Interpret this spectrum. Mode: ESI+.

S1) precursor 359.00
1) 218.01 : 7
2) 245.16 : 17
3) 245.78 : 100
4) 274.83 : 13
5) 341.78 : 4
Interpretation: Reads as inorganic or metal-containing ion. Retention time: 10.1 min.

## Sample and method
Species: Moorea producens
Instrument: TEMPUS TOF
Strain: PAL
Material: cyanobacterial crude extract
Extract: dichloromethane:methanol 2:1
Data set: Comparative genomics - PNAS - Moorea
MassIVE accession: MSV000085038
